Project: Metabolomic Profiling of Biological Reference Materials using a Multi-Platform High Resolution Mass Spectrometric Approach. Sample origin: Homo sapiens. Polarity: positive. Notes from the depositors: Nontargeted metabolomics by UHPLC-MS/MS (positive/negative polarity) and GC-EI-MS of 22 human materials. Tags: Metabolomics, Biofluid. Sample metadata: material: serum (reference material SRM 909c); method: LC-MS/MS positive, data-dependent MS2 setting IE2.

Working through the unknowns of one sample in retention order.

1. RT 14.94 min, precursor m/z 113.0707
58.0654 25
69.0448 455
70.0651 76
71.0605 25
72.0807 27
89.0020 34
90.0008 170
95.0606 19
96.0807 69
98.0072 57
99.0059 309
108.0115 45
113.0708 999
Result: Ion C5H9N2O+, likely [M+H]+ of C5H8N2O; structure open.

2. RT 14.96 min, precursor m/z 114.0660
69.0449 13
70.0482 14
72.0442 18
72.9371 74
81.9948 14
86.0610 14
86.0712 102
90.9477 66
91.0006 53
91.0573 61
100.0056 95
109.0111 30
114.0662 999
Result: Ion C4H8N3O+, likely [M+H]+ of C4H7N3O; structure open.

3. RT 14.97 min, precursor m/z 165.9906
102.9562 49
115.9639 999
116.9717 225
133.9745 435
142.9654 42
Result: Reads as inorganic or metal-containing ion. (p = 0.80)

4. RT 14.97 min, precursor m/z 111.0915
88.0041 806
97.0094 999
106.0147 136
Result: Composition C6H11N2+; not identified further. A better scan would help confirm this. Much of the strong signal is not assigned to this ion.

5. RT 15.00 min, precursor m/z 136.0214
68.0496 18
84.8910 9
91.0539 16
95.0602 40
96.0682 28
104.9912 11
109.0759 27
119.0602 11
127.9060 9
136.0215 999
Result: Best ion formula, uncertain: C7H6NS+. A better scan would help confirm this.

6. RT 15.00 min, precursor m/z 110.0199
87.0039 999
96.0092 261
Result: Probably not a sample metabolite as such: magnesium adduct ion, MgC2H4N3O+. (p = 0.92)

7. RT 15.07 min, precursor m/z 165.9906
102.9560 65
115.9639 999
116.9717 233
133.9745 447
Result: Reads as inorganic or metal-containing ion. (p = 0.80)

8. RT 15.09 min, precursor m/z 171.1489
72.0443 230 = C3H6NO+ (loss of C6H13N)
83.0856 55 = C6H11+ (loss of C3H8N2O)
89.0708 580 = C3H9N2O+ (loss of C6H10)
171.1490 999 = precursor
Result: Tentatively 3-Cyclohexyl-1,1-dimethylurea, CN(C)C(=O)NC1CCCCC1 or a related isomer (C9H18N2O, [M+H]+). (p = 0.58).
Structure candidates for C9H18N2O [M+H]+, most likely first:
- 0.33 3-Cyclohexyl-1,1-dimethylurea, CN(C)C(=O)NC1CCCCC1
- 0.67 not listed

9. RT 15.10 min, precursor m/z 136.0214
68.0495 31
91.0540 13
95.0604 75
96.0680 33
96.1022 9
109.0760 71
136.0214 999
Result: Best ion formula, uncertain: C7H6NS+. A better scan would help confirm this.

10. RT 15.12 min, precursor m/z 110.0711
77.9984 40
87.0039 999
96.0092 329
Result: Best ion formula, uncertain: C5H8N3+. A better scan would help confirm this. Much of the strong signal is not assigned to this ion.

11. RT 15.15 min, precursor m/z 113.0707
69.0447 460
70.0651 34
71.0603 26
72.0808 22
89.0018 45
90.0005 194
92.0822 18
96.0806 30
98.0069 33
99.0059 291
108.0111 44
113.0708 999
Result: Ion C5H9N2O+, likely [M+H]+ of C5H8N2O; structure open.

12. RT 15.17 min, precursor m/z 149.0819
65.0388 144 = C5H5+ (loss of C2H4N4)
108.0687 123 = C6H8N2+•
121.0283 320
122.0712 142 = C6H8N3+ (loss of HCN)
149.0818 999 = precursor
Result: Ion C7H9N4+, likely [M+H]+ of C7H8N4; structure open. (p = 0.91).
Structure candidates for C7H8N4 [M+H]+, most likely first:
- 0.08 4,7-dimethyl-2H-imidazo[4,5-d]pyridazine, Cc1nnc(C)c2c1=NCN=2
- 0.05 2-(2-aminopyrimidin-4-yl)propanenitrile, CC(C#N)c1ccnc(N)n1
- 0.04 CN1C=NC2C=NC=NC1=C2
- 0.83 not listed

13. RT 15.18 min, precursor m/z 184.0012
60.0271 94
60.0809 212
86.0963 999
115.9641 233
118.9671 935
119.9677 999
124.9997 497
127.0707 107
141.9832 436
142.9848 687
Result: Reads as inorganic or metal-containing ion. (p = 0.80)

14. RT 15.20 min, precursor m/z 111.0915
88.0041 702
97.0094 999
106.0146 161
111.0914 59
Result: Composition C6H11N2+; not identified further. A better scan would help confirm this. Much of the strong signal is not assigned to this ion.

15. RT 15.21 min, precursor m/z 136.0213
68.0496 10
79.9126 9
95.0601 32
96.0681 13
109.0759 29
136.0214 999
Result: Best ion formula, uncertain: C7H6NS+.
